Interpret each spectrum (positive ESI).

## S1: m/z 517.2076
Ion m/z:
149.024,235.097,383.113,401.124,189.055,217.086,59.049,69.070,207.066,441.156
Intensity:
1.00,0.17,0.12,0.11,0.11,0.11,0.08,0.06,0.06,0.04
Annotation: Ion C27H33O10+, likely [M+H]+ of C27H32O10; structure open. Retention 16.9 min.
Fragment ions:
- 441.156 = C24H25O8+ (C3H8O2 lost)
- 401.124 = C21H21O8+ (C6H12O2 lost)
- 383.113 = C21H19O7+ (C6H14O3 lost)
- 235.097 = C13H15O4+
- 217.086 = C13H13O3+
- 207.066 = C11H11O4+
- 189.055 = C11H9O3+
- 149.024 = C8H5O3+
- 69.070 = C5H9+
- 59.049 = C3H7O+

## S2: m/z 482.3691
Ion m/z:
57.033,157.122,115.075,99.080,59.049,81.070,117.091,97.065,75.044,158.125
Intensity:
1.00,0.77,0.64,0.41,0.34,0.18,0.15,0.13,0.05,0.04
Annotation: Ion C24H52NO8+, likely [M+NH4]+ of C24H48O8; structure open. Retention 16.8 min.
Fragment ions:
- 157.122 = C9H17O2+
- 117.091 = C6H13O2+
- 115.075 = C6H11O2+
- 99.080 = C6H11O+
- 97.065 = C6H9O+
- 81.070 = C6H9+
- 75.044 = C3H7O2+
- 59.049 = C3H7O+
- 57.033 = C3H5O+
Ranked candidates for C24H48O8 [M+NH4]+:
- C=CCOCC(C)OCC(C)OCC(C)OCC(C)OCC(C)OCC(C)OCC(C)O (in silico) 22%
- something else 78%

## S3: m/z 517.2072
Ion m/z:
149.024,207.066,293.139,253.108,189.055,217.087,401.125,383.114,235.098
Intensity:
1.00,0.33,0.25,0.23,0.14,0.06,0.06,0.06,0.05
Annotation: Ion C27H33O10+, likely [M+H]+ of C27H32O10; structure open. Retention 16.7 min.
Fragment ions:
- 293.139 = C16H21O5+
- 253.108 = C13H17O5+
- 217.087 = C13H13O3+
- 207.066 = C11H11O4+
- 189.055 = C11H9O3+
- 149.024 = C8H5O3+

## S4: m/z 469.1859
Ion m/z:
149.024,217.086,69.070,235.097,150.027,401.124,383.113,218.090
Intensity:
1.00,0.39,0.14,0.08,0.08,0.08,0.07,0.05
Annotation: Ion formula probably C26H29O8+. Retention 17.4 min.
Fragment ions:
- 401.124 = C21H21O8+ (C5H8 lost)
- 383.113 = C21H19O7+ (C5H10O lost)
- 235.097 = C13H15O4+
- 217.086 = C13H13O3+
- 149.024 = C8H5O3+
- 69.070 = C5H9+

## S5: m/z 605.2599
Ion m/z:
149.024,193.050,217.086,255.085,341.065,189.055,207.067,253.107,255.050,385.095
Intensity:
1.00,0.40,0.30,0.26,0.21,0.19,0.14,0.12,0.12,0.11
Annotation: Ion C31H41O12+, likely [M+H]+ of C31H40O12; structure open. Retention 16.7 min.
Fragment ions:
- 341.065 = C18H13O7+
- 255.085 = C12H15O6+
- 255.050 = C11H11O7+
- 253.107 = C13H17O5+
- 217.086 = C13H13O3+
- 193.050 = C10H9O4+
- 189.055 = C11H9O3+
- 149.024 = C8H5O3+

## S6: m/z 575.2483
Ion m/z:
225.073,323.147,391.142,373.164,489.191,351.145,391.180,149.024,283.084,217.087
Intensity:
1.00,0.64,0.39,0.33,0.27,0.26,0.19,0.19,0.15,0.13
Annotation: Ion C28H40NaO11+, likely [M+Na]+ of C28H40O11; structure open. This scan alone may not settle the call. Retention 17.2 min.
Fragment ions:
- 373.164 = C21H25O6+
- 323.147 = C15H24NaO6+
- 225.073 = C9H14NaO5+
- 149.024 = C8H5O3+

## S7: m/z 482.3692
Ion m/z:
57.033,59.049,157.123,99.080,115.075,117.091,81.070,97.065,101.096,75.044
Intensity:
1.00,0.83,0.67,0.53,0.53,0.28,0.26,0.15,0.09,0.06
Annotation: Ion C24H52NO8+, likely [M+NH4]+ of C24H48O8; structure open. Retention 16.9 min.
Fragment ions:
- 157.123 = C9H17O2+
- 117.091 = C6H13O2+
- 115.075 = C6H11O2+
- 101.096 = C6H13O+
- 99.080 = C6H11O+
- 97.065 = C6H9O+
- 81.070 = C6H9+
- 75.044 = C3H7O2+
- 59.049 = C3H7O+
- 57.033 = C3H5O+
Ranked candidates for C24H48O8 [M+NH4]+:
- C=CCOCC(C)OCC(C)OCC(C)OCC(C)OCC(C)OCC(C)OCC(C)O (in silico) 22%
- something else 78%

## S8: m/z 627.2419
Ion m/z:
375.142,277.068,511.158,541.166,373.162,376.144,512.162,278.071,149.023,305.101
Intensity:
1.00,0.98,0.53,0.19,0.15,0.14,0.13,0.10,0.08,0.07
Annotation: Ion C31H40NaO12+, likely [M+Na]+ of C31H40O12; structure open. Retention 16.7 min.
Fragment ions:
- 541.166 = C26H30NaO11+ (C5H10O lost)
- 511.158 = C25H28NaO10+ (C6H12O2 lost)
- 375.142 = C18H24NaO7+
- 373.162 = C19H26NaO6+
- 305.101 = C16H17O6+
- 277.068 = C12H14NaO6+
- 149.023 = C8H5O3+

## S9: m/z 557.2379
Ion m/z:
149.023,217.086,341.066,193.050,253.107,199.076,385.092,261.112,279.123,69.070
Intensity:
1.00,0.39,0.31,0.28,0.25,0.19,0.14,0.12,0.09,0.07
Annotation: Ion formula probably C30H37O10+. Retention 17.2 min.
Fragment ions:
- 385.092 = C20H17O8+ (C10H20O2 lost)
- 341.066 = C18H13O7+
- 279.123 = C15H19O5+
- 261.112 = C15H17O4+
- 253.107 = C13H17O5+
- 217.086 = C13H13O3+
- 199.076 = C13H11O2+
- 193.050 = C10H9O4+
- 149.023 = C8H5O3+
- 69.070 = C5H9+

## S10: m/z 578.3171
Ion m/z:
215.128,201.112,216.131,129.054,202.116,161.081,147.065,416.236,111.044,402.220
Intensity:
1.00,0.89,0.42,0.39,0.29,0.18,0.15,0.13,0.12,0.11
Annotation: Ion C27H48NO12+, likely [M+NH4]+ of C27H44O12; structure open. Retention 17.3 min.
Fragment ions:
- 215.128 = C11H19O4+
- 201.112 = C10H17O4+
- 161.081 = C7H13O4+
- 147.065 = C6H11O4+
- 129.054 = C6H9O3+
- 111.044 = C6H7O2+

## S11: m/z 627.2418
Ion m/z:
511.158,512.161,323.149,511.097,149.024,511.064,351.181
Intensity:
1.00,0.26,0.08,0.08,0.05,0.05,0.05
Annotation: Ion C31H40NaO12+, likely [M+Na]+ of C31H40O12; structure open. Retention 16.9 min.
Fragment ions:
- 511.158 = C25H28NaO10+ (C6H12O2 lost)
- 351.181 = C19H27O6+
- 323.149 = C17H23O6+
- 149.024 = C8H5O3+

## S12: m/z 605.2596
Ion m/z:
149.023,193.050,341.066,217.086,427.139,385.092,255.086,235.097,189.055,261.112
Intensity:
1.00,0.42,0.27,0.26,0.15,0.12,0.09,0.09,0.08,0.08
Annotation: Ion C31H41O12+, likely [M+H]+ of C31H40O12; structure open. Retention 17.0 min.
Fragment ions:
- 427.139 = C23H23O8+ (C8H18O4 lost)
- 385.092 = C20H17O8+
- 341.066 = C18H13O7+
- 261.112 = C15H17O4+
- 255.086 = C12H15O6+
- 235.097 = C13H15O4+
- 217.086 = C13H13O3+
- 193.050 = C10H9O4+
- 189.055 = C11H9O3+
- 149.023 = C8H5O3+

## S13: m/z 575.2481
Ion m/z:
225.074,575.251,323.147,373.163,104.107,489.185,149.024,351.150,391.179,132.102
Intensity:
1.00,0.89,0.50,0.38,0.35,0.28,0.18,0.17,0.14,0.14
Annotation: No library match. No formula scored well. By mass alone: 132.102 C6H14NO2+, 104.107 C5H14NO+. Retention 17.2 min.

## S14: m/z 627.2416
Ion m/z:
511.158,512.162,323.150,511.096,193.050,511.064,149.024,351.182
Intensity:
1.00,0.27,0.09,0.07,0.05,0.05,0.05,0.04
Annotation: Ion C31H40NaO12+, likely [M+Na]+ of C31H40O12; structure open. Retention 17.0 min.
Fragment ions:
- 511.158 = C25H28NaO10+ (C6H12O2 lost)
- 323.150 = C17H23O6+
- 193.050 = C10H9O4+
- 149.024 = C8H5O3+

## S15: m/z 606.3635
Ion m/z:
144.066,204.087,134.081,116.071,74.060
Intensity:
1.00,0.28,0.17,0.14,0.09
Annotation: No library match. Ranked ion formulas (unconfirmed): C33H52NO9+, score 0.79. By mass alone: 144.066 C6H10NO3+, 134.081 C5H12NO3+, 116.071 C5H10NO2+, 74.060 C3H8NO+. Retention 17.2 min.

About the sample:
Source given for the study: environmental samples
MS platform: Q Exactive
Preparation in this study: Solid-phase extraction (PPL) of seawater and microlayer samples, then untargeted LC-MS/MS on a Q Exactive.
Material: total organic matter
Extract: solid-phase extraction (PPL)
Setting: seaspray mesocosm
Data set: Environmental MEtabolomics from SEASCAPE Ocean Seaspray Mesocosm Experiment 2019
